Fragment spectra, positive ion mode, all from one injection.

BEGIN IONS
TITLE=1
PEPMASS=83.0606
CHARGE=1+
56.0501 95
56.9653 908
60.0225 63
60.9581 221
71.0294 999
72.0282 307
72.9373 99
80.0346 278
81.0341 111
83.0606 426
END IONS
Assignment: The ion is C4H7N2+. A better scan would help confirm this. Much of the strong signal is not assigned to this ion. RT = 0.2 min

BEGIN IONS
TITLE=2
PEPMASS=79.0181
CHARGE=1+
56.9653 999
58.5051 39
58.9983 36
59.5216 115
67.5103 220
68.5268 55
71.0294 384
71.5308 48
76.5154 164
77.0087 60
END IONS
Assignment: Best ion formula, uncertain: C5H3O+. Possibly formed in the source. Much of the strong signal is not assigned to this ion. RT = 0.3 min

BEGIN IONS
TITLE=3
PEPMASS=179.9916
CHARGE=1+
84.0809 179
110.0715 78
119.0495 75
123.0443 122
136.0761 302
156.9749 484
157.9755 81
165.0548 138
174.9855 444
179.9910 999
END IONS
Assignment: Unknown. RT = 0.3 min

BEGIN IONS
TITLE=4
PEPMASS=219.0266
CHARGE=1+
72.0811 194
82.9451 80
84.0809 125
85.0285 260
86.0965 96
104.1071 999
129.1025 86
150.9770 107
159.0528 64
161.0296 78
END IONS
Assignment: Low-mass fragments fit 85.0285 C4H5O2+. RT = 0.3 min

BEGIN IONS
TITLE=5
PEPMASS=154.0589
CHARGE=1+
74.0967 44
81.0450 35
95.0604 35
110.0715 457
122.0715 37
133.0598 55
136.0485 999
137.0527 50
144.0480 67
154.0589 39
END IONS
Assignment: Likely Creatine, CN(CC(=O)O)C(=N)N (C4H9N3O2, [M+Na]+). This ion alone may not settle the call. (p = 0.79). RT = 0.3 min.
Peak formulas, by exact mass: 136.0485 C4H7N3NaO+ (H2O lost) | 154.0589 precursor

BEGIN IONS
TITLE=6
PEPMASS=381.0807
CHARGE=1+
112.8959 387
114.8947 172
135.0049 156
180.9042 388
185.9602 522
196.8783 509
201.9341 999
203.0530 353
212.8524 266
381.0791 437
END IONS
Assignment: Likely inorganic or metal-containing ion. (p = 0.80). RT = 0.3 min

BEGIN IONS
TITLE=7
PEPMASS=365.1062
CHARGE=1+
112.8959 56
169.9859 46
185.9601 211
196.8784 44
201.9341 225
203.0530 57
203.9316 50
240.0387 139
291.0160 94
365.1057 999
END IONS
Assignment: Likely metal adduct ion. (p = 0.51). RT = 0.4 min

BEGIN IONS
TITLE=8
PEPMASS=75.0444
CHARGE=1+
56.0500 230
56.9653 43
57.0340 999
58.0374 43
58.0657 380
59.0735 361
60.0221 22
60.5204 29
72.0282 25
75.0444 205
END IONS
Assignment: C3H7O2+; most likely C3H6O2 as [M+H]+. No structure assigned. (p = 0.96). RT = 0.4 min.
Possible structures for C3H6O2 [M+H]+ (probability): Hydroxyacetone, CC(=O)CO: 0.24 | propionate, CCC(=O)O: 0.10 | Reuterin, O=CCCO: 0.07 | oxido(propylidene)oxidanium, CCC=[O+][O-]: 0.04 | none of these: 0.55
Peak formulas, by exact mass: 57.0340 C3H5O+ (H2O lost) | 75.0444 precursor

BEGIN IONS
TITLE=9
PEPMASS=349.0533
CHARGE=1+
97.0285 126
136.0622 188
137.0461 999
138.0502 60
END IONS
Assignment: Tentatively Inosine-5'-monophosphate, O=c1nc[nH]c2c1ncn2C1OC(COP(=O)(O)O)C(O)C1O (C10H13N4O8P, [M+H]+). Class: Purine nucleotides. (p = 0.68). RT = 0.4 min.
Possible structures for C10H13N4O8P [M+H]+ (probability): Inosine-5'-monophosphate, O=c1nc[nH]c2c1ncn2C1OC(COP(=O)(O)O)C(O)C1O: 0.68 | none of these: 0.32
Peak formulas, by exact mass: 97.0285 C5H5O2+ | 136.0622 C7H8N2O+• | 137.0461 C5H5N4O+

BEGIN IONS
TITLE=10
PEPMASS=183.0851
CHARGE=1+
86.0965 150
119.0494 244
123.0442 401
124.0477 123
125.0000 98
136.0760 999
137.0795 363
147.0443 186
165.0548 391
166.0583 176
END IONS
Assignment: Likely Tyrosine, NC(Cc1ccc(O)cc1)C(=O)O (C9H11NO3, [M+H]+). The selected precursor is its M+1 isotope peak. (p = 0.84). RT = 0.5 min

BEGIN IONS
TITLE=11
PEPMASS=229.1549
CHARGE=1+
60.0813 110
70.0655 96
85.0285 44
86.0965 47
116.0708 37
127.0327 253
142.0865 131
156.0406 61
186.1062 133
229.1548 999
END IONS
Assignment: C11H21N2O3+; most likely C11H20N2O3 as [M+H]+. No structure assigned. A better scan would help confirm this. (p = 0.93). RT = 0.5 min.
Possible structures for C11H20N2O3 [M+H]+ (probability): H-Ile-Pro-OH, CCC(C)C(N)C(=O)N1CCCC1C(=O)O: 0.13 | Leucylproline, CC(C)CC(N)C(=O)N1CCCC1C(=O)O: 0.08 | none of these: 0.79
Peak formulas, by exact mass: 60.0813 C3H10N+ | 70.0655 C4H8N+ | 85.0285 C4H5O2+ | 86.0965 C5H12N+ | 116.0708 C5H10NO2+ | 142.0865 C7H12NO2+ (C4H9NO lost) | 229.1548 precursor

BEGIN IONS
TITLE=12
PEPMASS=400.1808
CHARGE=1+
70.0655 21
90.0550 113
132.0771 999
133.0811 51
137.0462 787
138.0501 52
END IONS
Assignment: Low-mass fragments fit 90.0550 C3H8NO2+. RT = 0.5 min

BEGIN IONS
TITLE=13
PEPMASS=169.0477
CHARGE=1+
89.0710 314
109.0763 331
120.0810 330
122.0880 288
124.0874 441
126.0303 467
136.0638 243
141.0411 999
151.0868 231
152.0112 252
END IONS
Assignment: Low-mass fragments fit 89.0710 C3H9N2O+. RT = 0.5 min

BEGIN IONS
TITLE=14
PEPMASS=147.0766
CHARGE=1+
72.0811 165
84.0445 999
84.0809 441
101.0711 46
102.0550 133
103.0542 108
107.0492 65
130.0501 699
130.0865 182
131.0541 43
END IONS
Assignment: Likely Glutamine, NC(=O)CCC(N)C(=O)O (C5H10N2O3, [M+H]+). (p = 0.88). RT = 0.5 min.
Possible structures for C5H10N2O3 [M+H]+ (probability): Glutamine, NC(=O)CCC(N)C(=O)O: 0.88 | none of these: 0.12
Peak formulas, by exact mass: 72.0811 C4H10N+ (CHNO3 lost) | 84.0445 C4H6NO+ (CH5NO2 lost) | 101.0711 C4H9N2O+ (CH2O2 lost) | 102.0550 C4H8NO2+ (CH3NO lost) | 130.0501 C5H8NO3+ (NH3 lost)

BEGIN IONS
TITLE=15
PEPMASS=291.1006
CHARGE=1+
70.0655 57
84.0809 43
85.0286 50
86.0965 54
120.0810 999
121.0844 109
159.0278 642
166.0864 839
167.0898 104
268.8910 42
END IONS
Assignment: Low-mass fragments fit 120.0810 C8H10N+, 86.0965 C5H12N+, 85.0286 C4H5O2+, 70.0655 C4H8N+. Possible markers: 120.0810 (phenylalanine immonium). Formula candidates: C11H19N2O5S+ (86% of fragment height). RT = 0.5 min

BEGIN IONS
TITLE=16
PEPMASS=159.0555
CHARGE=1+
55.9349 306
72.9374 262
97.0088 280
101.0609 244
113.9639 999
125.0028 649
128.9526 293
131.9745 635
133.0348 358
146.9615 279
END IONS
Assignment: Low-mass fragments fit 101.0609 C5H9O2+. RT = 0.6 min

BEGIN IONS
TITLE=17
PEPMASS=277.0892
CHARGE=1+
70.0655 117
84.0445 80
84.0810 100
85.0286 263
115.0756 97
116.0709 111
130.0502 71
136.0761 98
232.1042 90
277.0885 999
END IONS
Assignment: Low-mass fragments fit 130.0502 C5H8NO3+, 116.0709 C5H10NO2+, 85.0286 C4H5O2+, 84.0810 C5H10N+, 84.0445 C4H6NO+, 70.0655 C4H8N+. Possible markers: 84.0810 (lysine or pipecolate immonium), 84.0445 (glutamate or glutamine fragment), 70.0655 (proline immonium). RT = 0.6 min

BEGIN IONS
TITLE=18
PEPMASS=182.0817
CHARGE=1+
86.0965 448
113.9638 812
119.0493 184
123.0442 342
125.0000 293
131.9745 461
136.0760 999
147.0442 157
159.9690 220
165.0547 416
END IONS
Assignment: Tentatively Tyrosine, NC(Cc1ccc(O)cc1)C(=O)O (C9H11NO3, [M+H]+). RT = 0.7 min

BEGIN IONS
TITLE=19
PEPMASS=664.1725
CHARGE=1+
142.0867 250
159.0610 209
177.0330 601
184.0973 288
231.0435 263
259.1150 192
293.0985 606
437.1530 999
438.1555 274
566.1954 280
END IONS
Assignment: Precursor loses H3PO4 to 566.1954. RT = 0.7 min

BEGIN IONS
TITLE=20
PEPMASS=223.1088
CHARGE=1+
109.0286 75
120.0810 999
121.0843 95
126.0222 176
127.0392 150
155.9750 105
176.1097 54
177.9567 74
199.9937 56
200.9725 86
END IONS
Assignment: C11H15N2O3+; most likely C11H14N2O3 as [M+H]+. No structure assigned. (p = 0.86). RT = 0.7 min.
Peak formulas, by exact mass: 109.0286 C6H5O2+ | 120.0810 C8H10N+ | 127.0392 C6H7O3+ (C5H8N2 lost)

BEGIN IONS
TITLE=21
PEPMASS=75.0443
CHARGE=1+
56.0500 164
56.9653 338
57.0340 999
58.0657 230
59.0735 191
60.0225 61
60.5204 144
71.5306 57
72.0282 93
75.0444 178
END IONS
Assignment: C3H7O2+; most likely C3H6O2 as [M+H]+. No structure assigned. RT = 0.8 min

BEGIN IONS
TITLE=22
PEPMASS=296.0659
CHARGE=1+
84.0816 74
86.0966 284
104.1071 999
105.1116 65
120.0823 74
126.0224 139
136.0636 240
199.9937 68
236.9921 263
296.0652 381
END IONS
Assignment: Likely Glycero-3-phosphocholine, C[N+](C)(C)CCOP(=O)([O-])OCC(O)CO (C8H20NO6P, [M+K]+). This ion alone may not settle the call. (p = 0.82). RT = 0.8 min.
Peak formulas, by exact mass: 84.0816 C5H10N+ | 86.0966 C5H12N+ | 104.1071 C5H14NO+ choline | 236.9921 C5H11KO6P+ from *CCOP(=O)([O-])OCC(O)CO | 296.0652 precursor

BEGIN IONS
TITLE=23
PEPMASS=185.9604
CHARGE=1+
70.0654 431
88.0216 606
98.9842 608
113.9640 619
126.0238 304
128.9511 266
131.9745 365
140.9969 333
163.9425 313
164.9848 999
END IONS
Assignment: Likely inorganic or metal-containing ion. (p = 0.80). RT = 0.8 min

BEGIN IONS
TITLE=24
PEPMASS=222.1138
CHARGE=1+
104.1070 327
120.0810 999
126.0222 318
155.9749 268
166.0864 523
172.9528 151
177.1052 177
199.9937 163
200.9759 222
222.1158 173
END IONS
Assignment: C12H16NO3+; most likely C12H15NO3 as [M+H]+. No structure assigned. RT = 0.8 min

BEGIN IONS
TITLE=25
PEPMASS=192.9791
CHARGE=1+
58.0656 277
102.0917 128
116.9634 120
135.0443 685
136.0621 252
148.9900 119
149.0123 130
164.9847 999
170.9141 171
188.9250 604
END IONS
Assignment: Precursor loses CO to 164.9847, CO2 to 148.9900. RT = 0.8 min

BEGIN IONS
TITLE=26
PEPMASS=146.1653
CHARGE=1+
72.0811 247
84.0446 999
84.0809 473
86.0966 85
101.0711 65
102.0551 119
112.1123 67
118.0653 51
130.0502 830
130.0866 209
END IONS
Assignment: The ion is C7H20N3+. Much of the strong signal is not assigned to this ion. RT = 0.9 min

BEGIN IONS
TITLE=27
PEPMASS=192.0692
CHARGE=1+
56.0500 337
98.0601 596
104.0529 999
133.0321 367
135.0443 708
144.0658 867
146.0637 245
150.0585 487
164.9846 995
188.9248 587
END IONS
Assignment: Likely N-acetyl-dl-methionine, CSCCC(NC(C)=O)C(=O)O (C7H13NO3S, [M+H]+). (p = 0.84). RT = 0.9 min.
Possible structures for C7H13NO3S [M+H]+ (probability): N-acetyl-dl-methionine, CSCCC(NC(C)=O)C(=O)O: 0.84 | none of these: 0.16
Peak formulas, by exact mass: 56.0500 C3H6N+ | 98.0601 C5H8NO+ (C2H6O2S lost) | 104.0529 C4H10NS+ (C3H4O3 lost) | 133.0321 C5H9O2S+ from *C(CCSC)C(=O)O | 144.0658 C6H10NO3+ (CH4S lost) | 146.0637 C6H12NOS+ (CH2O2 lost) | 150.0585 C5H12NO2S+ (C2H2O lost)

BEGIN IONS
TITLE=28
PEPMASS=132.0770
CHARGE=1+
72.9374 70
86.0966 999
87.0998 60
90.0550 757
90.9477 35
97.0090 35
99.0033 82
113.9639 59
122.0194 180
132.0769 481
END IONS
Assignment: The ion is C4H10N3O2+. RT = 1.0 min

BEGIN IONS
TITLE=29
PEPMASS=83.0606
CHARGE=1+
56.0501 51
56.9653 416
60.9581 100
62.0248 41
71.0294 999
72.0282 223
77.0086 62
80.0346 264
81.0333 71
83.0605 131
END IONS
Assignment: Best ion formula, uncertain: C4H7N2+. This spectrum alone may not be enough to confirm it. Much of the strong signal is not assigned to this ion. RT = 1.1 min

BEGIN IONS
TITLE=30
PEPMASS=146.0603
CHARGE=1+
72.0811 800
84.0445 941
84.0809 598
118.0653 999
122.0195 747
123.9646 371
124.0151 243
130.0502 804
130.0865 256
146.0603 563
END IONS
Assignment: Best ion formula, uncertain: C9H8NO+. Much of the strong signal is not assigned to this ion. RT = 1.1 min

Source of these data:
Sample origin: Mus musculus
Acquired on: Q-Exactive
Preparation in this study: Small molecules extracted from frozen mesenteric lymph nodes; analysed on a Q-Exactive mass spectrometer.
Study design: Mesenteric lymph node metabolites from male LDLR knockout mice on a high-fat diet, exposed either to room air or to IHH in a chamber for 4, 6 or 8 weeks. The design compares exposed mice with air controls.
Genotype: LDLR knockout
Material: mesenteric lymph node
Medium: high-fat diet
Title: Mouse Mesenteric Lymph Node Metabolites
Tags: Mouse, Lymph Node
